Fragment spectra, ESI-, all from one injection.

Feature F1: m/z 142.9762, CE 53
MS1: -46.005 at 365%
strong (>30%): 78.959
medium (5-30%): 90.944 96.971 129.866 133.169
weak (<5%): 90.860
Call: Likely inorganic or metal-containing ion. Estimated probability 0.65. It comes off at 13.3 min.

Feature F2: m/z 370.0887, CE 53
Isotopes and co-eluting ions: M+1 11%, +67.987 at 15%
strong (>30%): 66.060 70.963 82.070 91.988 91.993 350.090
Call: Tentative composition C10H22NNaO10P-. This ion alone may not settle the call. Much of the strong signal is not assigned to this ion. It comes off at 13.4 min.

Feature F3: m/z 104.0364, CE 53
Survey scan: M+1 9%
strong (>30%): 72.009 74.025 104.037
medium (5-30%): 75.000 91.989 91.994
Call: Losses from the precursor: CH2O to 74.025, CH4O to 72.009. Small ions: 74.025 C2H4NO2-, 72.009 C2H2NO2-. Commonly read as 74.025 (glycinate), though other structures fit. It comes off at 13.2 min.

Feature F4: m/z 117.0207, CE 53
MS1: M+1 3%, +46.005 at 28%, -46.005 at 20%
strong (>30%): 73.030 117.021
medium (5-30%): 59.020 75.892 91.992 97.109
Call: Tentative composition C5HN4-. This ion alone may not settle the call. It comes off at 12.9 min.

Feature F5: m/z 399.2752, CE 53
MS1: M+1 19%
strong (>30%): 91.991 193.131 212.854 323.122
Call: Tentative composition C22H39O6-. Much of the strong signal is not assigned to this ion. It comes off at 13.2 min.

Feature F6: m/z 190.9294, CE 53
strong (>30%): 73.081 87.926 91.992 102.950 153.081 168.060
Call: Likely inorganic or metal-containing ion. A better scan would help confirm this. Estimated probability 0.78. It comes off at 13.1 min.

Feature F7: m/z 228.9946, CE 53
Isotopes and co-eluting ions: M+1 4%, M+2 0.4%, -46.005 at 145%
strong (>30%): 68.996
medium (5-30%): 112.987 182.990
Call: Tentative composition C4H3F6O4-. Estimated probability 0.84. It comes off at 13.1 min.
Assigned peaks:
68.996 CF3- (C3H3F3O4 lost)
182.990 C3HF6O2- (CH2O2 lost)

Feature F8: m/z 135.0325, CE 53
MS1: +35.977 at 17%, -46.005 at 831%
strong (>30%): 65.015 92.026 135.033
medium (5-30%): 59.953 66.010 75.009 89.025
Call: Losses from the precursor: HNCO to 92.026. It comes off at 13.3 min.

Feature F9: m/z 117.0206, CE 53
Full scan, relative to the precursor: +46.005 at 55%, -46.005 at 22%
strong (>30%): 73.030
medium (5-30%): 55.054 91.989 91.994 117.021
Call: Tentative composition C5HN4-. This ion alone may not settle the call. It comes off at 13.3 min.

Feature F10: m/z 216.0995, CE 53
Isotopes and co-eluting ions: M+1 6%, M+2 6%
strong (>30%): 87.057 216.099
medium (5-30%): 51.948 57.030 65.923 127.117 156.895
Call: [M-H]- of C8H15N3O4; a weak lead is Alanyl-l-glutamine, CC(N)C(=O)NC(CCC(N)=O)C(=O)O or something close to it. A better scan would help confirm this. Estimated probability 0.51. It comes off at 13.0 min.
Candidates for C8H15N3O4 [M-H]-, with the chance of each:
0.51 Alanyl-l-glutamine, CC(N)C(=O)NC(CCC(N)=O)C(=O)O
0.49 not listed
Assigned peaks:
87.057 C3H7N2O- (C5H7NO3 lost)
216.099 precursor

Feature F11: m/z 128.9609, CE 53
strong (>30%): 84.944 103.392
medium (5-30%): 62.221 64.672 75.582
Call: Likely inorganic or metal-containing ion. A better scan would help confirm this. Estimated probability 0.78. The spectrum may be mixed. It comes off at 13.1 min.

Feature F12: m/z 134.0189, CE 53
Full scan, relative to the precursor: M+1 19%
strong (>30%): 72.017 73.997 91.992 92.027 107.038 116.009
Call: Tentative composition C5HN4O-. The selected precursor is its M+1 isotope peak. It comes off at 13.0 min.

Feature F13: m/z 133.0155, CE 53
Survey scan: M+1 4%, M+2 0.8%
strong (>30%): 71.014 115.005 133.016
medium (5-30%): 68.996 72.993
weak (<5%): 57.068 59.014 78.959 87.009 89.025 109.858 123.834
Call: Tentative composition C5HN4O-. A better scan would help confirm this. It comes off at 13.1 min.

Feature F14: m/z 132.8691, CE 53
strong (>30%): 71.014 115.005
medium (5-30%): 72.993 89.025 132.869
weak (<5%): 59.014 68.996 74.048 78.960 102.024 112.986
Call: No annotation. The spectrum may be mixed. It comes off at 12.9 min.

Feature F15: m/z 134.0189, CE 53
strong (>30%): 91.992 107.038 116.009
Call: Tentative composition C5HN4O-. The selected precursor is its M+1 isotope peak. The spectrum may be mixed. It comes off at 13.4 min.

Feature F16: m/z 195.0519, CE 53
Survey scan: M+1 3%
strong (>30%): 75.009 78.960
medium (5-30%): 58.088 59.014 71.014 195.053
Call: Small ions: 75.009 C2H3O3-, 71.014 C3H3O2-, 59.014 C2H3O2-. It comes off at 13.3 min.

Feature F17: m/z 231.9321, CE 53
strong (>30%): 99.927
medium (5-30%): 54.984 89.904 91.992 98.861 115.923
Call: Likely inorganic or metal-containing ion. A better scan would help confirm this. Estimated probability 0.78. It comes off at 13.3 min.

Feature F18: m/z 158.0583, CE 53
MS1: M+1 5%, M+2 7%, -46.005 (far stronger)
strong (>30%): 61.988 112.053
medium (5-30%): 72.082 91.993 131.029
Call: Tentative composition C3H13NO4P-. A better scan would help confirm this. It comes off at 13.3 min.

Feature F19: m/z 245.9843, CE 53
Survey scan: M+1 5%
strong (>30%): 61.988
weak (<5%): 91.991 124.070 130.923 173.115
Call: Candidate ion formulas, none certain: C4H9NO7PS-, score 0.71. It comes off at 13.3 min.

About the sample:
Species: Mus musculus
Instrument: Thermo Q Exactive Orbitrap
Time: 4 h after injection
Material: duodenum intestinal content
Treatment: vehicle (saline)
This injection: chromatography: HILIC; Merck SeQuant ZIC-HILIC (150 x 2.1 mm, 5 µm); treatment group: Vehicle; sample source: Intestinal content
Dataset: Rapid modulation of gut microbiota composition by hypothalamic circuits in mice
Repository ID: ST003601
